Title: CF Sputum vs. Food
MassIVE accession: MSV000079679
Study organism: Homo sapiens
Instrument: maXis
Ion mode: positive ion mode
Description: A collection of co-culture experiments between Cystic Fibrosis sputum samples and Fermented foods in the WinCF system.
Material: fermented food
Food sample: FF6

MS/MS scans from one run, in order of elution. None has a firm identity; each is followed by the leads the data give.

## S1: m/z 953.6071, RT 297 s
data = {243.061: (11, "C9H11N2O6+"), 295.207: (10, "C21H27O+"), 301.051: 11, 376.292: 10, 392.284: (13, "C26H36N2O+•"), 413.292: 13, 430.299: (22, "C29H38N2O+•"), 448.305: 12, 449.308: 16, 466.317: (21, "C26H44NO6+"), 466.394: (11, "C31H50N2O+•"), 467.324: 17, 468.302: 11, 472.813: 12, 488.299: (100, "C26H43NNaO6+"), 489.298: 32, 489.360: (11, "C30H49O5+"), 489.393: 10, 490.304: 28, 510.280: 17, 542.404: 14, 563.395: 10, 582.867: 10, 755.334: 20, 784.021: 11, 915.656: 11, 932.424: 13, 953.614: (12, "precursor")}
Result: Tentative composition C52H86N2NaO12+. Estimated probability 0.81.

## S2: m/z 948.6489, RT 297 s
data = {120.078: (13, "C3H10N3O2+"), 165.108: 11, 173.087: 17, 322.225: (10, "C18H30N2O3+•"), 384.231: 11, 403.006: 10, 412.283: 40, 430.292: (32, "C21H40N3O6+"), 445.177: (10, "C26H25N2O5+"), 448.302: 42, 449.309: 14, 466.316: (100, "C26H44NO6+"), 467.320: 29, 468.319: 16, 483.348: (16, "C31H47O4+"), 483.401: (11, "C36H51+"), 488.294: 34, 490.300: 12, 525.219: (11, "C25H35NO11+•"), 608.241: 10, 676.804: 10, 728.319: 10, 760.495: (12, "C38H70N3O12+ loss of C14H20"), 794.738: 10, 849.161: 13, 857.389: 16, 931.609: 12, 932.623: (14, "C51H86N3O12+ loss of CH4")}
Result: Tentative composition C52H90N3O12+. Another ion of the same compound would help confirm this. Estimated probability 0.87.

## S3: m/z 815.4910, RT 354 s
data = {142.940: 9, 176.062: 7, 184.073: 21, 274.141: 7, 298.274: 7, 321.220: (7, "C21H30NaO+"), 321.249: 7, 329.044: 6, 355.215: 9, 419.239: (100, "C31H31O+"), 420.239: 28, 421.254: (8, "C31H33O+"), 422.899: 6, 423.186: 18, 437.151: 6, 437.191: 29, 480.822: 6, 484.280: 6, 495.061: 6, 503.130: 6, 533.173: 13, 536.270: 7, 537.108: 10, 625.581: 7, 626.233: 6, 629.555: 9, 641.235: 6, 687.718: 8}
Result: Tentative composition C44H72NaO12+. Estimated probability 0.78.

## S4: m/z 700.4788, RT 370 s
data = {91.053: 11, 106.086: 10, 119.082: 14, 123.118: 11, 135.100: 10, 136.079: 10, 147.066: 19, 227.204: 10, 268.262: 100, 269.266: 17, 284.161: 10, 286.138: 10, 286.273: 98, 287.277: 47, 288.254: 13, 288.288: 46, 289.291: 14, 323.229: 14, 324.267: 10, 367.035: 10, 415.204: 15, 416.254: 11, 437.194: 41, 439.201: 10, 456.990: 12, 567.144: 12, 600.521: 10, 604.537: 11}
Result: Fragments with one fitting formula: 119.082 C4H11N2O2+, 106.086 C4H12NO2+. Formula: undetermined. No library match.

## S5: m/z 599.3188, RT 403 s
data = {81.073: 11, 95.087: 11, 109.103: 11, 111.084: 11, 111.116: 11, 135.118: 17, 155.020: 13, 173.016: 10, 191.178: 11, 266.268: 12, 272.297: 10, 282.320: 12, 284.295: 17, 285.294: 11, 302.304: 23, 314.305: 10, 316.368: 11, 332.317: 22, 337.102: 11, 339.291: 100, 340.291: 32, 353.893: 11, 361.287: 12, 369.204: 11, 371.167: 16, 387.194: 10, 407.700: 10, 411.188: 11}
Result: Tentative composition C27H52O12P+. This scan alone may not settle the call.

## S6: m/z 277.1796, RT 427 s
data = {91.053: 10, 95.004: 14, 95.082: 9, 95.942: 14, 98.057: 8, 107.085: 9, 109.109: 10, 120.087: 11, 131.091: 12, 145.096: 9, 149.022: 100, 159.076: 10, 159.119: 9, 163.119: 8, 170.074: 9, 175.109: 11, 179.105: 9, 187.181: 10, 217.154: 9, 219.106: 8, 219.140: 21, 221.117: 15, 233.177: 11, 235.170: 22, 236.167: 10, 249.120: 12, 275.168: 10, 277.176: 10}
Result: Tentative composition C17H25O3+.

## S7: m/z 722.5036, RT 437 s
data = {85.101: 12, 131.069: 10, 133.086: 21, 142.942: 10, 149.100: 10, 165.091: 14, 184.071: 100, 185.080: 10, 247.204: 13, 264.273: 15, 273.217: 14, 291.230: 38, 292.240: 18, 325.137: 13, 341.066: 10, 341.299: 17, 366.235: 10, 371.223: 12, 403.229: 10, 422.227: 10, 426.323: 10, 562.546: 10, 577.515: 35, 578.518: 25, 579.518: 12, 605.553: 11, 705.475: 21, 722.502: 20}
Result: Fragments with one fitting formula: 133.086 C6H13O3+, 85.101 C6H13+. Often a marker: 133.086 (polyethylene glycol unit); isomers are possible. Formula: undetermined. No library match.

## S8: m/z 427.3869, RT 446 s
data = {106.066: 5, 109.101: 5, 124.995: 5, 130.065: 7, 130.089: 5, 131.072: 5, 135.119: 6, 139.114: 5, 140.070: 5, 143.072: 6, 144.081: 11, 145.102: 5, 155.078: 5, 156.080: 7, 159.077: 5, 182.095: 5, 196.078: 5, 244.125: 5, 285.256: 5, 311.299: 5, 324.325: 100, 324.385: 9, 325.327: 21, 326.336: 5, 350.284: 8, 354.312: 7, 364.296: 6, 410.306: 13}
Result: Tentative composition C25H51N2O3+. This scan alone may not settle the call.

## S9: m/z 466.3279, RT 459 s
data = {95.043: 10, 98.102: 9, 105.075: 9, 107.047: 10, 127.044: 8, 139.110: 7, 148.012: 9, 164.929: 8, 173.016: 8, 209.202: 8, 220.111: (9, "C9H19NO3P+"), 220.991: 8, 242.284: (7, "C16H36N+"), 266.285: (11, "C18H36N+"), 286.958: 7, 288.283: 10, 290.193: 8, 294.314: (100, "C20H40N+ loss of C3H9O6P"), 295.316: 25, 312.327: (33, "C20H42NO+ loss of C3H7O5P"), 313.323: 13, 323.307: 8, 392.292: (19, "C20H43NO4P+ loss of C3H6O2"), 461.099: 8, 463.305: 24, 464.061: 8, 464.304: 59, 466.326: (23, "precursor")}
Result: Tentatively the lipid LPE O-18:1 (C23H48NO6P, [M+H]+). Estimated probability 0.57.

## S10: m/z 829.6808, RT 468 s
data = {48.003: 9, 56.936: 9, 104.104: 14, 150.060: 9, 184.073: 100, 185.075: 13, 205.108: 9, 214.145: (10, "C11H20NO3+"), 247.241: (9, "C18H31+"), 264.271: 28, 282.287: 8, 283.021: 9, 366.132: 10, 425.306: (11, "C28H41O3+"), 512.195: 8, 551.496: 18, 551.524: 15, 619.634: 9, 633.654: (9, "C43H85O2+ loss of C4H9N2O5P"), 645.486: (11, "C36H70O7P+ loss of C11H24N2"), 646.511: 12, 647.482: 9, 648.617: 12, 649.620: 14, 687.630: 18, 770.477: 9, 813.487: 10, 829.686: (9, "precursor")}
Result: Tentative composition C47H94N2O7P+. Estimated probability 0.64.

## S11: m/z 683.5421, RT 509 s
data = {133.083: 6, 144.098: 5, 165.123: 6, 185.071: 6, 260.216: 5, 267.133: 6, 271.170: (7, "C18H23O2+"), 305.234: 9, 328.172: 6, 330.774: 5, 335.291: (5, "C20H40NaO2+"), 349.236: 8, 349.270: 8, 350.274: 9, 351.249: (61, "C19H36NaO4+"), 352.255: 9, 353.268: 100, 354.271: 17, 377.184: 5, 383.254: 7, 406.822: 5, 499.356: 5, 509.768: 6, 565.464: 8, 600.058: 6, 680.413: 8, 680.487: 6, 681.424: 6}
Result: Ion formula C38H76NaO8+; adduct and structure open. This scan alone may not settle the call. Estimated probability 0.90.

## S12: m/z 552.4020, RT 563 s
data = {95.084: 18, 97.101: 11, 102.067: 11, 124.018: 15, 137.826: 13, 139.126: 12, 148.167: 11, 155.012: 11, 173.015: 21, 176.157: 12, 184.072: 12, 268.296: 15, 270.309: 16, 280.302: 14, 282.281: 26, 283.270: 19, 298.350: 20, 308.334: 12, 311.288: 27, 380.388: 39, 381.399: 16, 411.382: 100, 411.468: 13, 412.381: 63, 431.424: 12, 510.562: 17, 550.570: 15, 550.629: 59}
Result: Tentative composition C28H59NO7P+.

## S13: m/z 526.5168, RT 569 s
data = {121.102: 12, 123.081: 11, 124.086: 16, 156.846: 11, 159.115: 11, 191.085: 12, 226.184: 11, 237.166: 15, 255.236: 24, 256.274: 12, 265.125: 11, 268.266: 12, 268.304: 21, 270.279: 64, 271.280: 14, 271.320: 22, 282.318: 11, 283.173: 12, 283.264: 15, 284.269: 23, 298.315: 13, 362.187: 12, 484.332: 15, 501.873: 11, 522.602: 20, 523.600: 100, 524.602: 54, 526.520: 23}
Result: Fragments with one fitting formula: 123.081 C8H11O+, 121.102 C9H13+. Formula: undetermined. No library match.

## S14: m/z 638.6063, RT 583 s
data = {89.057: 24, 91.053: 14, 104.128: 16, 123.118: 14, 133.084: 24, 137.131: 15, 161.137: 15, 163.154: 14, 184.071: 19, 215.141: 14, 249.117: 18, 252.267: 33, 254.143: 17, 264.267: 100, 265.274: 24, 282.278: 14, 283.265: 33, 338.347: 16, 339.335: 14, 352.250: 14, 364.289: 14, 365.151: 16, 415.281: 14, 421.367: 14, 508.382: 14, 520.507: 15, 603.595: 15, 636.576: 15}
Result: Tentative composition C40H80NO4+. Much of the strong signal is not assigned to this ion.

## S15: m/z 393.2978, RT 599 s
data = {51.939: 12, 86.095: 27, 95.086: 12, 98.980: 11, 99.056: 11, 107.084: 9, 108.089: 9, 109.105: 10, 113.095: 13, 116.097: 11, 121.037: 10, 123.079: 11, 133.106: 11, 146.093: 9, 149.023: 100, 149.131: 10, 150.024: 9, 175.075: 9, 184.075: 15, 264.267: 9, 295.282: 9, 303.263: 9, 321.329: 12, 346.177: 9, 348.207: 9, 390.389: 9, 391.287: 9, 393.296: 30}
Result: Fragments with one fitting formula: 99.056 C4H7N2O+, 95.086 C7H11+. Formula: undetermined. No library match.
